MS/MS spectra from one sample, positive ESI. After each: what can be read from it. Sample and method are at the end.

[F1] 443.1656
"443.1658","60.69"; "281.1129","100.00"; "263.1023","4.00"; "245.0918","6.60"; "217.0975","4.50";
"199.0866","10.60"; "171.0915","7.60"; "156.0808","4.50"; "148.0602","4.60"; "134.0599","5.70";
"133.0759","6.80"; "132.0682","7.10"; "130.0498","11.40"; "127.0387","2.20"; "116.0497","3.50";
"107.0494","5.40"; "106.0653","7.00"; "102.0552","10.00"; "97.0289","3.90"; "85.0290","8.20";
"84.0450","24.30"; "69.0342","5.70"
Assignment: Losses from the precursor: C6H10O5 to 281.1129. Small ions: 134.0599 C8H8NO+, 133.0759 C8H9N2+, 130.0498 C5H8NO3+, 107.0494 C7H7O+, 106.0653 C7H8N+, 102.0552 C4H8NO2+, 85.0290 C4H5O2+, 84.0450 C4H6NO+. Formula: undetermined. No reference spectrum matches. CE 27.5.

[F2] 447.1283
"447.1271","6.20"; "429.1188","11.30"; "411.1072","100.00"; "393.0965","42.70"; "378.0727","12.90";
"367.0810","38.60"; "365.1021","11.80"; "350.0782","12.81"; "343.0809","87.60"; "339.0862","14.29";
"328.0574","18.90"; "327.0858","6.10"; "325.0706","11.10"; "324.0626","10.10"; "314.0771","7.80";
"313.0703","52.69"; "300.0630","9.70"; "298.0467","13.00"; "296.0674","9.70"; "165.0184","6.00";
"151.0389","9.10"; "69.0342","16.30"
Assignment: Losses from the precursor: H2O to 429.1188. Tentatively COc1cc(-c2cc(=O)c3c(O)c(C4OC(C)C(O)C(O)C4O)c(O)cc3o2)ccc1O or a related isomer (C22H22O10, [M+H]+). Likely class: Flavonoids. Confidence 0.53. CE 27.5.

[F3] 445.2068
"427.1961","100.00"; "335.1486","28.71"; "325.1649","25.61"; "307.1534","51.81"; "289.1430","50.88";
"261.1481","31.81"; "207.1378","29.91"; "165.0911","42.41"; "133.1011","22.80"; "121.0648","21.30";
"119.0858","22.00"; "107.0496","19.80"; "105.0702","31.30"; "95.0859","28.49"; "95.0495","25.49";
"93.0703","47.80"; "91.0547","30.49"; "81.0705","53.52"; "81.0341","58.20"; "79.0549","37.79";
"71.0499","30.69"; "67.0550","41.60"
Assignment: Small ions: 105.0702 C8H9+, 95.0859 C7H11+, 95.0495 C6H7O+, 93.0703 C7H9+, 91.0547 C7H7+, 81.0705 C6H9+, 81.0341 C5H5O+, 79.0549 C6H7+. Formula: undetermined. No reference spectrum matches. CE 27.5.

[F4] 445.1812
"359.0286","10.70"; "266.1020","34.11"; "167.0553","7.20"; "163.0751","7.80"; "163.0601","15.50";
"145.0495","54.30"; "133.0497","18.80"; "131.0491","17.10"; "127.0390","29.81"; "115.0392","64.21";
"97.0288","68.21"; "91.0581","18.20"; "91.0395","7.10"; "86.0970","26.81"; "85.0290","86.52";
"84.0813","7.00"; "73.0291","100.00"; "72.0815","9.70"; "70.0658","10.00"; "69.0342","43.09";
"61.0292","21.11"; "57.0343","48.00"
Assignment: Tentatively Vicianin, N#CC(OC1OC(COC2OCC(O)C(O)C2O)C(O)C(O)C1O)c1ccccc1 or a related isomer (C19H25NO10, [M+NH4]+). Confidence 0.50. CE 27.5.
Ranked candidates for C19H25NO10 [M+NH4]+: Vicianin, N#CC(OC1OC(COC2OCC(O)C(O)C2O)C(O)C(O)C1O)c1ccccc1: 0.38 | N#CCc1ccc(OC2OC(COC3OCC(O)C(O)C3O)C(O)C(O)C2O)cc1 (in silico): 0.04 | none of these: 0.58

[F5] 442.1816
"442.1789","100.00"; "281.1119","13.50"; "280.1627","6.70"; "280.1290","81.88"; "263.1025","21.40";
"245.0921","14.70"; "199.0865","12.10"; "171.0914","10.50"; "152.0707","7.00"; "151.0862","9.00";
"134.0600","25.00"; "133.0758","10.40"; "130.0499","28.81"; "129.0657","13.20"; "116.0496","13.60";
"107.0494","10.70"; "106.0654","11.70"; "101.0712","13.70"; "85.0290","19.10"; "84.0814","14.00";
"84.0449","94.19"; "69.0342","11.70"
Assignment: Losses from the precursor: C6H10O5 to 280.1290. Small ions: 134.0600 C8H8NO+, 130.0499 C5H8NO3+, 129.0657 C5H9N2O2+, 116.0496 C8H6N+, 101.0712 C4H9N2O+, 85.0290 C4H5O2+, 84.0814 C5H10N+, 84.0449 C4H6NO+. Candidate ion formulas, none certain: C19H28N3O9+ (score 0.86, explains 89%). The first would be C19H27N3O9 as [M+H]+. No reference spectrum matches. CE 27.5.

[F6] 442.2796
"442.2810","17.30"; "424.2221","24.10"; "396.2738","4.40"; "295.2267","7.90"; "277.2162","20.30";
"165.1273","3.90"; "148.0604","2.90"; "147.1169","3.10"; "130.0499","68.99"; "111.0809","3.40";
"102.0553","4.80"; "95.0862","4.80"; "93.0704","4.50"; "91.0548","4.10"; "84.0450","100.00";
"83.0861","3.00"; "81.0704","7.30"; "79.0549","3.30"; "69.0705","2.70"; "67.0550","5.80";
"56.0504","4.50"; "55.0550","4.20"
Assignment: Likely formula C23H39NO7 ([M+H]+, ion C23H40NO7+). Likely class: Carboxylic acids and derivatives. Confidence 0.71. CE 27.5.

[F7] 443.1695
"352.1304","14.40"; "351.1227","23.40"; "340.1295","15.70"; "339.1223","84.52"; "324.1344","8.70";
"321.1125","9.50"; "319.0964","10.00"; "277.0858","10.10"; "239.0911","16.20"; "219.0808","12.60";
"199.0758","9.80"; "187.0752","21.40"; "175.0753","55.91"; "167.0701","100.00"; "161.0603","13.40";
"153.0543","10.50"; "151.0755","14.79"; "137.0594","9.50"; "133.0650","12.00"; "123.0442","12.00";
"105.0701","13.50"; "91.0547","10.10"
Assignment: Likely formula C24H26O8 ([M+H]+, ion C24H27O8+). Confidence 0.72. CE 27.5.

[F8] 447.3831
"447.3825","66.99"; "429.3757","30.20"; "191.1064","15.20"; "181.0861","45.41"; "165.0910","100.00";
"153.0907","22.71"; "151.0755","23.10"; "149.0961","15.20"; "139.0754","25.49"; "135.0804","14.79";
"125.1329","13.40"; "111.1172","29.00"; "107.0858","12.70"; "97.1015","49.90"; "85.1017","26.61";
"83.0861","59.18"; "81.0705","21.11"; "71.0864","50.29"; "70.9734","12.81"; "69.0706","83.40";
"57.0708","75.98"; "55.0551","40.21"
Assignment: Tentative composition C29H51O3+. The call may need more than this one scan. Confidence 0.72. CE 27.5.
Ranked candidates for C29H50O3 [M+H]+: Tocopherylquinone, CC1=C(C)C(=O)C(CCC(C)(O)CCCC(C)CCCC(C)CCCC(C)C)=C(C)C1=O: 0.24 | Cc1c(O)c(C)c2c(c1CO)OC(C)(CCCC(C)CCCC(C)CCCC(C)C)CC2: 0.12 | Cc1c(C)c2c(c(C)c1O)CCC(C)(CCCC(C)CCCC(C)CCCC(C)(C)O)O2: 0.05 | CC1=C(C)C(C)(O)C(=O)C2=C1OC(C)(CCCC(C)CCCC(C)CCCC(C)C)CC2: 0.04 | CCCCCCCCCCCCCCCCC(C)(O)CCC1=C(C)C(=O)C(C)=C(C)C1=O: 0.03 | none of these: 0.52

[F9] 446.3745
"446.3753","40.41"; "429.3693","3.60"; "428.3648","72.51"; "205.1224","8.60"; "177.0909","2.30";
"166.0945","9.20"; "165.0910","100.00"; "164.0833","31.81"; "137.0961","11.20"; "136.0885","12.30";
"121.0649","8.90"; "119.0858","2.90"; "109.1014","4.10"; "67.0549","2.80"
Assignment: Losses from the precursor: H2O to 428.3648. Small ions: 137.0961 C9H13O+, 121.0649 C8H9O+. Candidate ion formulas, none certain: C27H48N3O2+ (score 0.71, explains 86%). The first would be C27H47N3O2 as [M+H]+. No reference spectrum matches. CE 27.5.

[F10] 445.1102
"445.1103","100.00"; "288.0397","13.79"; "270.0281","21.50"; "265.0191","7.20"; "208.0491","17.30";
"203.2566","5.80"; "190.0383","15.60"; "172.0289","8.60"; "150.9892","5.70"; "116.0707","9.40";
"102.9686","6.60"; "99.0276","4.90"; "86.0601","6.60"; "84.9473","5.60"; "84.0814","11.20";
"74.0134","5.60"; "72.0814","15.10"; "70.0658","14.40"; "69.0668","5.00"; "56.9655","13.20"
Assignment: Small ions: 116.0707 C5H10NO2+, 86.0601 C4H8NO+, 84.0814 C5H10N+, 72.0814 C4H10N+. Formula: undetermined. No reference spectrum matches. CE 27.5.

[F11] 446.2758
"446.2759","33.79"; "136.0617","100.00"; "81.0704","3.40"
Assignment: Small ions: 136.0617 C5H6N5+. Candidate ion formulas, none certain: C23H36N5O4+ (score 0.85, explains 90%). The first would be C23H35N5O4 as [M+H]+. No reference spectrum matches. CE 27.5.

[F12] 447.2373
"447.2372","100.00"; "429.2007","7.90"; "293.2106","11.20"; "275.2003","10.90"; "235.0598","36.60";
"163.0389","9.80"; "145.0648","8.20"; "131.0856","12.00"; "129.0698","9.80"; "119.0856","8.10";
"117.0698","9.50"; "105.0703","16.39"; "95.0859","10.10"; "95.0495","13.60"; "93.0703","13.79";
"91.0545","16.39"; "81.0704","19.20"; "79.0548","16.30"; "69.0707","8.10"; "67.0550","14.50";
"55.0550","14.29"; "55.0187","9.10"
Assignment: Tentative composition C25H35O7+. Confidence 0.83. CE 27.5.

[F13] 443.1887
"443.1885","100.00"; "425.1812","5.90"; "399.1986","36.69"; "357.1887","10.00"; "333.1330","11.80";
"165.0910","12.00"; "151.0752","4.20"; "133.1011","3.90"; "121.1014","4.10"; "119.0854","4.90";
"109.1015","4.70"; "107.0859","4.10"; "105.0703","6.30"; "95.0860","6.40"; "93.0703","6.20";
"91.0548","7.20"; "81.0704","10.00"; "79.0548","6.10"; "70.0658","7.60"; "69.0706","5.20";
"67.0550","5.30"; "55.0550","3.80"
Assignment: Losses from the precursor: C3H2O3 to 357.1887. Small ions: 119.0854 C9H11+, 109.1015 C8H13+, 105.0703 C8H9+, 95.0860 C7H11+, 93.0703 C7H9+, 91.0548 C7H7+, 81.0704 C6H9+, 79.0548 C6H7+. Formula: undetermined. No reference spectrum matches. CE 27.5.

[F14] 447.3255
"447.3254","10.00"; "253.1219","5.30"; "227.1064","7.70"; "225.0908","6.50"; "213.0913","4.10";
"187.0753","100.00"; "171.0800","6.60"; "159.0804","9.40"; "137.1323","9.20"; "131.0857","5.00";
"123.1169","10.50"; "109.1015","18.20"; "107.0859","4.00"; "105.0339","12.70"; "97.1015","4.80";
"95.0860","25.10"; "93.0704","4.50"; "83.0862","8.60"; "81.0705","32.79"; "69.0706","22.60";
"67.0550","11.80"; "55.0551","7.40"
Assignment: Likely formula C31H42O2 ([M+H]+, ion C31H43O2+). Likely class: Prenol lipids. Confidence 0.76. CE 27.5.
Ranked candidates for C31H42O2 [M+H]+: CC(=CCCC(C)=CCC1=C(C)C(=O)c2ccccc2C1=O)CCC=C(C)CCCC(C)C (in silico): 0.14 | CC(C)=CCCC(C)=CCCC(C)=CCCC1(C)CCc2c(C)c(O)c3ccccc3c2O1: 0.03 | none of these: 0.83

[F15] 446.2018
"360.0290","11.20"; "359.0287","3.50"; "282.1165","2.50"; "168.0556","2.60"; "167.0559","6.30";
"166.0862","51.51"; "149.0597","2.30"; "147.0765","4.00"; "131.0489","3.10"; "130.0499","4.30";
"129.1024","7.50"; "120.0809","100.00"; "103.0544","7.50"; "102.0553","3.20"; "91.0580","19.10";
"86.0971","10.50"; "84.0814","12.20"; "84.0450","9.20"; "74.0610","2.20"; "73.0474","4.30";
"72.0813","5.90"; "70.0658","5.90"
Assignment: Small ions: 129.1024 C6H13N2O+, 120.0809 C8H10N+, 103.0544 C8H7+, 84.0814 C5H10N+, 84.0450 C4H6NO+, 72.0813 C4H10N+. Formula: undetermined. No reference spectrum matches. CE 27.5.

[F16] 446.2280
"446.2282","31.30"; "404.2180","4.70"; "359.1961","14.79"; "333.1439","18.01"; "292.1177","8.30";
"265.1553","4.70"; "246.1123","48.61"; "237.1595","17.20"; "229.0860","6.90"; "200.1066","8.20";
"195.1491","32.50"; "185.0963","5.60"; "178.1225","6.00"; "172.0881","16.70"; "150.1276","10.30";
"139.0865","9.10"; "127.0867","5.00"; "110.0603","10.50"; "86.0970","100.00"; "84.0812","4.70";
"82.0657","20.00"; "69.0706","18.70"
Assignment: Small ions: 150.1276 C10H16N+, 139.0865 C7H11N2O+, 110.0603 C6H8NO+, 86.0970 C5H12N+, 82.0657 C5H8N+. Formula: undetermined. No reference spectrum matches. CE 27.5.

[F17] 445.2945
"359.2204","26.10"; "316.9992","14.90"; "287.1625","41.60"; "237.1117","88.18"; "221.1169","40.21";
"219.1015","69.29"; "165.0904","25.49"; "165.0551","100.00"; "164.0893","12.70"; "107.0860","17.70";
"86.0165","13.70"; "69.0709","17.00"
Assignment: Likely formula C27H40O5 ([M+H]+, ion C27H41O5+). Confidence 0.83. CE 27.5.
Ranked candidates for C27H40O5 [M+H]+: C=C(C)C1CCC(C)(O)C1CC1=C(O)C(C)(CC=C(C)C)C(=O)C(C(=O)C(C)CC)=C1O: 0.19 | CCC(C)C(=O)C1=C(O)C2=C(OC(C)(C)C3CCC(C)(O)C3C2)C(C)(CC=C(C)C)C1=O: 0.10 | CCC(C)C(=O)C1=C(O)C(C)=C2OC(C(C)(O)CCC=C(C)C)CC2(CC=C(C)C)C1=O: 0.04 | C=C(C)C1CCC(C)(O)C1CC1=C(O)C(C)(CC=C(C)C)C(=O)C(C(=O)CC(C)C)=C1O: 0.04 | none of these: 0.63

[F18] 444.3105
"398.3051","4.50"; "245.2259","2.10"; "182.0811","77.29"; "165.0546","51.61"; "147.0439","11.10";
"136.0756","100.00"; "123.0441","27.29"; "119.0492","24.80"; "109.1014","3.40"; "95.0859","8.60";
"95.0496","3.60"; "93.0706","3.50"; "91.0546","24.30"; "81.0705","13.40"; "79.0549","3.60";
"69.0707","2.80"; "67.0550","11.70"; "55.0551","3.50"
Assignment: A weak lead: FA 18:2 amide of tyrosine, C27H41NO4, [M+H]+. Confidence 0.59. CE 27.5.

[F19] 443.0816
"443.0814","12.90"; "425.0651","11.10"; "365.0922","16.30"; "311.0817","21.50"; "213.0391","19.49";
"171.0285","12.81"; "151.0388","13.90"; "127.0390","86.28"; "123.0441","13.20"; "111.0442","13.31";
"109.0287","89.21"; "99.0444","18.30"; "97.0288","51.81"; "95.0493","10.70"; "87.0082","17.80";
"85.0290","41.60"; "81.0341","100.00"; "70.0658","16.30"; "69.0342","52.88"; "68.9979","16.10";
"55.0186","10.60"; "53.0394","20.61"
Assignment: Small ions: 127.0390 C6H7O3+, 111.0442 C6H7O2+, 109.0287 C6H5O2+, 99.0444 C5H7O2+, 97.0288 C5H5O2+, 87.0082 C3H3O3+, 85.0290 C4H5O2+, 81.0341 C5H5O+. Formula: undetermined. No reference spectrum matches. CE 27.5.

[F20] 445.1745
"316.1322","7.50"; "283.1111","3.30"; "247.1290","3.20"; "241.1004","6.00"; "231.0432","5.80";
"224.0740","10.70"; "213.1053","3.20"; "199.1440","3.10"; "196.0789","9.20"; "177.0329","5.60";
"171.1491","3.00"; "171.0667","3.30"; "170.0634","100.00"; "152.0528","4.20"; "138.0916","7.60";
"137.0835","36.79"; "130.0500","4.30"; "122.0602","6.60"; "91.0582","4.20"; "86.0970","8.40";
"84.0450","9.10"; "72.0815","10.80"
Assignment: Likely formula C18H28N4O7S ([M+H]+, ion C18H29N4O7S+). Confidence 0.76. CE 27.5.
Ranked candidates for C18H28N4O7S [M+H]+: NC(CCC(=O)NC(CSC1CCN2CC=C(CO)C12)C(=O)NCC(=O)O)C(=O)O: 0.20 | none of these: 0.80

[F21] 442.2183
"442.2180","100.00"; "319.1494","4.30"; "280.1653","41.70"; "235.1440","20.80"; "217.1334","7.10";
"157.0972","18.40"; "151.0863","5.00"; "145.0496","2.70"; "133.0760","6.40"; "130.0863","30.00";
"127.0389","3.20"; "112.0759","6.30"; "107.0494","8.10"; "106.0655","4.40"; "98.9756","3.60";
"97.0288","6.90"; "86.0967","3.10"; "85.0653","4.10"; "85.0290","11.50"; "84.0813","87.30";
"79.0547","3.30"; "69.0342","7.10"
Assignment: Losses from the precursor: C6H10O5 to 280.1653. Small ions: 157.0972 C7H13N2O2+, 133.0760 C8H9N2+, 130.0863 C6H12NO2+, 112.0759 C6H10NO+, 107.0494 C7H7O+, 97.0288 C5H5O2+, 85.0290 C4H5O2+, 84.0813 C5H10N+. Candidate ion formulas, none certain: C20H32N3O8+ (score 0.45, explains 86%). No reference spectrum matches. CE 27.5.

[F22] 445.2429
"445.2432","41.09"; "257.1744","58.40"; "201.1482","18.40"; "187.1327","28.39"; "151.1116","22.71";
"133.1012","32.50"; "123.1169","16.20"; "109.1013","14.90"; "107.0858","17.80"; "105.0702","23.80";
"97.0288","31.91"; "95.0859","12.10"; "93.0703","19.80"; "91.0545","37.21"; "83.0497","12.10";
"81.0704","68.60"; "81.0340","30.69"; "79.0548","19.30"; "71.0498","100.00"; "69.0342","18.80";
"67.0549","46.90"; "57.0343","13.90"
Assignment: Small ions: 151.1116 C10H15O+, 133.1012 C10H13+, 105.0702 C8H9+, 97.0288 C5H5O2+, 93.0703 C7H9+, 91.0545 C7H7+, 81.0704 C6H9+, 81.0340 C5H5O+. Formula: undetermined. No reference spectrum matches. CE 27.5.

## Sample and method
Organism listed for the study: Passiflora edulis
MS platform: Q Exactive
Study: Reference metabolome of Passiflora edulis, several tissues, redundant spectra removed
